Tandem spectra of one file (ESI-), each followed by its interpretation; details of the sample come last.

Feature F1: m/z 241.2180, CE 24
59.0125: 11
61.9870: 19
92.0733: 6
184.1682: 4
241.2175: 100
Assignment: Best ion formula, uncertain: C15H29O2-. May be an in-source fragment. Retention 11.4 min.

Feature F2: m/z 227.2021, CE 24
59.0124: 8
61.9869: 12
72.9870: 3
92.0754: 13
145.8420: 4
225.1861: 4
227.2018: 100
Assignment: Best ion formula, uncertain: C14H27O2-. May be an in-source fragment. Retention 11.5 min.

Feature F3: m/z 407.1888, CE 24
50.9531: 15
59.0121: 13
92.0740: 32
325.1855: 66 C18H29O3S- (loss of C2H3NaO2)
326.1888: 24
339.1986: 100
340.2048: 31
Assignment: Best ion formula, uncertain: C20H32NaO5S-. Another ion of the same compound would help confirm this. Confidence 0.60. Retention 11.4 min.

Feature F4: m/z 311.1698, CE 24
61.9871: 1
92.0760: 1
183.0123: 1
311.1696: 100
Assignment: The ion is C17H27O3S-. A better scan would help confirm this. Retention 11.3 min.

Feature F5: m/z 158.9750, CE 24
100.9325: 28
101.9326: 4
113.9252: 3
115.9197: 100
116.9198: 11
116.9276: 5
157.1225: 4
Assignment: Likely inorganic or metal-containing ion. Confidence 0.80. Retention 11.4 min.

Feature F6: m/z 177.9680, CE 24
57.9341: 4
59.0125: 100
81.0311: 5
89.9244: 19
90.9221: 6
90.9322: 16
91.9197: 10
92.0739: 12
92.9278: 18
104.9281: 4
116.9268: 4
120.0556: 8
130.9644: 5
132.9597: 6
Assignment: Likely inorganic or metal-containing ion. Confidence 0.80. Retention 11.5 min.

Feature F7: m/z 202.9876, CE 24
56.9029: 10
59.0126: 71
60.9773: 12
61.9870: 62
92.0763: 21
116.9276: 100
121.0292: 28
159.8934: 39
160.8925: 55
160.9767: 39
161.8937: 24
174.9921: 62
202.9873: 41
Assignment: Likely inorganic or metal-containing ion. A better scan would help confirm this. Confidence 0.78. Retention 11.2 min.

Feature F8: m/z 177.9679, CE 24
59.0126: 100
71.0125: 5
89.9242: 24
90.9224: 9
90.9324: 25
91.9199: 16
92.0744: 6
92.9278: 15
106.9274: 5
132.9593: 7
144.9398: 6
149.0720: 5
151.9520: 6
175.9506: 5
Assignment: Likely inorganic or metal-containing ion. Confidence 0.80. Retention 11.3 min.

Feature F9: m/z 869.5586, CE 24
61.9869: 12
92.0716: 28
92.0771: 30
176.0903: 13
241.0127: 27 C6H10O8P-
253.3203: 13
268.1520: 13
281.2502: 18 C18H33O2-
301.2182: 52 C20H29O2-
405.2798: 31 C28H37O2-
410.1894: 13 C28H26O3-•
869.5580: 100 C47H82O12P- precursor
Assignment: Best ion formula, uncertain: C47H82O12P-. Confidence 0.59. Retention 11.2 min.

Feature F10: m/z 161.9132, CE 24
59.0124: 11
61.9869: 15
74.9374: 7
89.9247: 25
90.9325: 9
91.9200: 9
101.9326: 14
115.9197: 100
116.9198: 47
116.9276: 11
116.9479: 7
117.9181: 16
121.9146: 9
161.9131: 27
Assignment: Likely inorganic or metal-containing ion. Confidence 0.80. Retention 11.4 min.

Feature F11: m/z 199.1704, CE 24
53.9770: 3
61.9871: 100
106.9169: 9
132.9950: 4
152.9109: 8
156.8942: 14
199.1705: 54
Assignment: Likely inorganic or metal-containing ion. Confidence 0.80. The spectrum may be mixed. Retention 11.3 min.

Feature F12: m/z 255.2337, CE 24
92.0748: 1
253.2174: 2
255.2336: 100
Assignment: Best ion formula, uncertain: C16H31O2-. May be an in-source fragment. Retention 11.4 min.

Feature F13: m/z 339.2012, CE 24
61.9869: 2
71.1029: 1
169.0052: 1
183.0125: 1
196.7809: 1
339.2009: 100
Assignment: Best ion formula, uncertain: C19H31O3S-. A better scan would help confirm this. Retention 11.2 min.

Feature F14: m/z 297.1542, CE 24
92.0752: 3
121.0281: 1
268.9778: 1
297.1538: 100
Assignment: The ion is C16H25O3S-. A better scan would help confirm this. Retention 11.2 min.

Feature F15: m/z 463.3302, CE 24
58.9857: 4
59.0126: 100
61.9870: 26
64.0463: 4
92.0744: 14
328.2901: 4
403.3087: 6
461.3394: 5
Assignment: Tentative formulas, best first: C25H43N4O4-, score 0.10. Retention 11.2 min.

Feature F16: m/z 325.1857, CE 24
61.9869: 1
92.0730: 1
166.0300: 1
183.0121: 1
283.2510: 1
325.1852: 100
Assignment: The ion is C18H29O3S-. A better scan would help confirm this. Retention 11.2 min.

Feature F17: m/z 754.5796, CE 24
88.9600: 12
92.0732: 38
115.9203: 15
270.7485: 13
279.2341: 100 C18H31O2-
280.2369: 28
281.2495: 21 C18H33O2-
305.2492: 17 C20H33O2-
307.2654: 86 C20H35O2-
335.2964: 35 C22H39O2-
375.8591: 13
617.7732: 13
Assignment: Best ion formula, uncertain: C43H81NO7P-. Confidence 0.70. Retention 11.5 min.

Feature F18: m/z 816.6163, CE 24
61.9869: 16
92.0754: 65
155.0668: 24
155.0969: 19
179.9087: 18
193.9776: 18
195.1140: 18
279.2341: 74 C18H31O2-
281.2491: 100 C18H33O2-
472.1279: 19
541.1099: 26
561.6480: 20
756.5908: 39 C43H83NO7P- (loss of C2H4O2)
798.3017: 21
Assignment: Best ion formula, uncertain: C45H87NO9P-. Confidence 0.71. Retention 11.2 min.

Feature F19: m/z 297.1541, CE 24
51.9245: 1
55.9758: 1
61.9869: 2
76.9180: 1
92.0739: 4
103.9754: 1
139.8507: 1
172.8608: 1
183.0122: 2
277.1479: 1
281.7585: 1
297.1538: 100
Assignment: The ion is C16H25O3S-. A better scan would help confirm this. Retention 11.4 min.

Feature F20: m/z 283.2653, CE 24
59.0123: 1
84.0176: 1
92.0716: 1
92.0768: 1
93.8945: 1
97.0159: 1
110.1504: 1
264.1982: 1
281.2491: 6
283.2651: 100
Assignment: The ion is C18H35O2-. A better scan would help confirm this. Retention 11.4 min.

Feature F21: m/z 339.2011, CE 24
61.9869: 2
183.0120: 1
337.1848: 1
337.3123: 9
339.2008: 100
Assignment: Best ion formula, uncertain: C19H31O3S-. A better scan would help confirm this. Retention 11.4 min.

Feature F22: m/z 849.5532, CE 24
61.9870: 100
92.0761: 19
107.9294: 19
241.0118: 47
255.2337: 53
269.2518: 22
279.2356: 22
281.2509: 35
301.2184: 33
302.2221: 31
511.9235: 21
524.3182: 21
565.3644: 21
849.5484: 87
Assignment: Best ion formula, uncertain: C44H82O13P-. Retention 11.4 min.

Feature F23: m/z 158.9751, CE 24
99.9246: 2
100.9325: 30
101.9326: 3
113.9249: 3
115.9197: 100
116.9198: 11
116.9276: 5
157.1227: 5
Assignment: Likely inorganic or metal-containing ion. Confidence 0.80. Retention 11.5 min.

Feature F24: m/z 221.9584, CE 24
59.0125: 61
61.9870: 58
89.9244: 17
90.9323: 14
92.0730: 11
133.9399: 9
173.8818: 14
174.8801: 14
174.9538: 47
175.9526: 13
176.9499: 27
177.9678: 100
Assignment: Likely inorganic or metal-containing ion. Confidence 0.80. Retention 11.4 min.

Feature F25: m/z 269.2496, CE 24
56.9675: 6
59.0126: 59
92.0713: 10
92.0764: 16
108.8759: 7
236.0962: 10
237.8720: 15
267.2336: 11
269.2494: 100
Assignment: The ion is C17H33O2-. May be an in-source fragment. The spectrum may be mixed. Retention 11.4 min.

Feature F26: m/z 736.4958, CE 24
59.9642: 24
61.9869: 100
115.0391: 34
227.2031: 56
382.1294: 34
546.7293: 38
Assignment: Best ion formula, uncertain: C41H71NO8P-. A better scan would help confirm this. Retention 11.3 min.

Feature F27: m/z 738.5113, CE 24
61.9870: 26
72.0511: 16
162.1835: 15
301.2190: 20
319.2280: 100 C20H31O3-
516.0438: 18
611.9177: 16
Assignment: Best ion formula, uncertain: C41H73NO8P-. Class: Glycerophospholipids. Confidence 0.79. Retention 11.5 min.

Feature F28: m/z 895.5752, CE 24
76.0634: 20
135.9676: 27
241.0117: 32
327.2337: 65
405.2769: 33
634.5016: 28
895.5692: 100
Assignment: A weak lead: PI O-40:6, C49H85O12P, [M-H]-. Retention 11.4 min.

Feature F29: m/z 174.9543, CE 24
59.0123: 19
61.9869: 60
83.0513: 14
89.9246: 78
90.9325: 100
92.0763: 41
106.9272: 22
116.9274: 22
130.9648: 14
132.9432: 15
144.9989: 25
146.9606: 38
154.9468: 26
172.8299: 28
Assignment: Likely inorganic or metal-containing ion. Confidence 0.80. Retention 11.2 min.

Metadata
Organism: Homo sapiens
Instrument: Thermo Q Exactive Orbitrap
Strain: THP1
Genotype: IFITM3 overexpression
Material: cultured cells
This injection: chromatography: Reversed phase; ACQUITY UPLC HSS T3 (150 x 2.1mm,1.8um); group: THP1 Oe-IFITM3
Data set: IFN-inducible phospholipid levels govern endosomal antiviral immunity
